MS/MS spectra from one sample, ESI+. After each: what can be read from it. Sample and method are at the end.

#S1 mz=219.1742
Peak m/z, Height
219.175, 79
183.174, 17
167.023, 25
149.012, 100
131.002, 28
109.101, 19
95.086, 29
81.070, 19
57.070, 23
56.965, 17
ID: Composition C15H23O+; not identified further. Retention 6.1 min.

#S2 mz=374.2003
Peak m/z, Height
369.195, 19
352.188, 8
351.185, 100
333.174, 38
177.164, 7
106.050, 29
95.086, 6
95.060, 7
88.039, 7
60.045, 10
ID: Small ions: 106.050 C3H8NO3+, 95.086 C7H11+, 95.060 C5H7N2+, 88.039 C3H6NO2+, 60.045 C2H6NO+. No confident formula. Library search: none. Retention 6.4 min.

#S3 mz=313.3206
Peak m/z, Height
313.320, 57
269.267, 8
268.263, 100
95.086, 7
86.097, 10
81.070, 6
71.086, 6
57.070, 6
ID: Likely N-[3-(dimethylamino)propyl]tetradecanamide, CCCCCCCCCCCCCC(=O)NCCCN(C)C or a close isomer (C19H40N2O, [M+H]+). Likely class: Fatty Acyls. Retention 6.1 min.
Peak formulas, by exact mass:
  57.070: C4H9+
  71.086: C5H11+
  81.070: C6H9+
  86.097: C5H12N+
  95.086: C7H11+
  268.263: C17H34NO+
  313.320: C19H41N2O+ precursor
Possible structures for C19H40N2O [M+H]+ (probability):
  N-[3-(dimethylamino)propyl]tetradecanamide, CCCCCCCCCCCCCC(=O)NCCCN(C)C, p=77%
  other, p=23%

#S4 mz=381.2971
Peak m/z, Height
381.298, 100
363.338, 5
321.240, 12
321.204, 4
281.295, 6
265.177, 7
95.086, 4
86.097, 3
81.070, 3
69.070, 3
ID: Small ions: 95.086 C7H11+, 86.097 C5H12N+, 81.070 C6H9+, 69.070 C5H9+. Possible markers: 86.097 (leucine or isoleucine immonium). No confident formula. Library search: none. Retention 7.1 min.

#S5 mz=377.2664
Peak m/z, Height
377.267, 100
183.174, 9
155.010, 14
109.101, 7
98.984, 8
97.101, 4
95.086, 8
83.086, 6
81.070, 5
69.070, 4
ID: Ion formula probably C21H38NaO4+. This ion alone may not settle the call. Retention 7.1 min.
Peak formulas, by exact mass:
  69.070: C5H9+
  81.070: C6H9+
  83.086: C6H11+
  95.086: C7H11+
  97.101: C7H13+
  109.101: C8H13+
  183.174: C12H23O+
  377.267: C21H38NaO4+ precursor

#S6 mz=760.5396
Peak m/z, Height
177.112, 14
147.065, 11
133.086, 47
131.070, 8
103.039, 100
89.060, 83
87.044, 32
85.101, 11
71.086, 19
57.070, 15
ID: Tentatively CCCCCCCCCCCCCOCCOCCOCCOCCOCCOCCOCCOCCOCCOCCOCCOCC(=O)O or a related isomer (C37H74O14, [M+NH4]+). Likely class: Carboxylic acids and derivatives. Retention 7.1 min.
Peak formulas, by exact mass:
  57.070: C4H9+
  71.086: C5H11+
  85.101: C6H13+
  87.044: C4H7O2+
  89.060: C4H9O2+
  103.039: C4H7O3+
  131.070: C6H11O3+
  133.086: C6H13O3+
  147.065: C6H11O4+
  177.112: C8H17O4+
Possible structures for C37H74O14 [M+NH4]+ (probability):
  CCCCCCCCCCCCCOCCOCCOCCOCCOCCOCCOCCOCCOCCOCCOCCOCC(=O)O, p=56%
  other, p=44%

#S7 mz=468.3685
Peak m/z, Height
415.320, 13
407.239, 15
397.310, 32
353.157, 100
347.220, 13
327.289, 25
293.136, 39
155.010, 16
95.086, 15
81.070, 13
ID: Ion formula probably C27H50NO5+. Some main peaks are unassigned, so the spectrum may be mixed. Retention 6.3 min.

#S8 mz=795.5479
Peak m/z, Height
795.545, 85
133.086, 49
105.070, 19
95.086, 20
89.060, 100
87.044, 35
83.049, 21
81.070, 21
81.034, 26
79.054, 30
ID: Small ions: 133.086 C6H13O3+, 105.070 C8H9+, 95.086 C7H11+, 89.060 C4H9O2+, 87.044 C4H7O2+, 83.049 C5H7O+, 81.070 C6H9+, 81.034 C5H5O+, 79.054 C6H7+. Possible markers: 133.086 (polyethylene glycol unit), 89.060 (polyethylene glycol unit). No confident formula. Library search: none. Retention 6.1 min.

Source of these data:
Species: Homo sapiens
MS platform: Q Exactive
Study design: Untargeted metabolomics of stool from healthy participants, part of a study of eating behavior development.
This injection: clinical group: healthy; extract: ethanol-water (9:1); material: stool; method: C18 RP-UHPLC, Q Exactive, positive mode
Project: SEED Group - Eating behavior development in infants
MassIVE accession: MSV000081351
